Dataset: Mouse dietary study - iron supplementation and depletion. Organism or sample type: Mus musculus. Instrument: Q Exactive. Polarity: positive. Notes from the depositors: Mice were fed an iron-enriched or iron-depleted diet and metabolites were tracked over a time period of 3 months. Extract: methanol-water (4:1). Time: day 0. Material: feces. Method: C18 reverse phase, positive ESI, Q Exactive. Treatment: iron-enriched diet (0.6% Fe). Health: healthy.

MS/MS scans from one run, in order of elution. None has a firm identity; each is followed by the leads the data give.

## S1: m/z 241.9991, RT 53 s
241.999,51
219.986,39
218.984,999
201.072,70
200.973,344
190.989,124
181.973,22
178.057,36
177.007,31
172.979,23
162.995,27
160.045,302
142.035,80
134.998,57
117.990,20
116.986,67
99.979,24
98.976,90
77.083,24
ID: Reads as inorganic or metal-containing ion. Estimated probability 0.80.

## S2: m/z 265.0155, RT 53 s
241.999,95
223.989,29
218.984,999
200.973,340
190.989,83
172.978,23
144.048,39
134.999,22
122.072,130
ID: Reads as metal adduct ion. Estimated probability 0.66.

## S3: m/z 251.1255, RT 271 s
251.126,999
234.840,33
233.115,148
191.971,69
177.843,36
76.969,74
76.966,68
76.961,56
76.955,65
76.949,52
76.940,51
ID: Ion formula probably C12H20NaO4+.

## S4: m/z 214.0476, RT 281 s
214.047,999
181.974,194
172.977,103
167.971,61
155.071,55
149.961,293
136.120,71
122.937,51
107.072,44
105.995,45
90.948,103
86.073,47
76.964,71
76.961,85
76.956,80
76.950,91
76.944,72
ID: Ion formula probably C10H9NNaO3+. This ion alone may not settle the call.

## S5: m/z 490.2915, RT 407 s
375.229,57 C21H31N2O4+
307.926,29
262.144,210 C15H20NO3+
234.149,444 C14H20NO2+
229.155,103 C11H21N2O3+
116.071,335 C5H10NO2+
86.097,999 C5H12N+
ID: Ion C26H40N3O6+, likely [M+H]+ of C26H39N3O6; structure open. Class: Carboxylic acids and derivatives. Estimated probability 0.85.

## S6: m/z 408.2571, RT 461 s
408.257,412 C23H38NO3S+ (precursor)
373.275,36
360.253,45 C22H34NO3+ (loss of CH4S)
355.266,67
337.254,34
317.212,51 C20H29O3+ (loss of C3H9NS)
308.119,21
308.091,21
289.217,123 C19H29O2+
271.206,98 C19H27O+
253.196,35
243.211,999 C18H27+
187.148,31
179.107,26
173.133,24
161.133,64 C12H17+
149.096,83 C10H13O+
147.117,33
135.117,93 C10H15+
121.102,23
107.086,31
95.086,56 C7H11+
93.070,23
92.053,72 C3H10NS+
81.070,22
75.027,226 C3H7S+
ID: Ion formula probably C23H38NO3S+. Estimated probability 0.57.
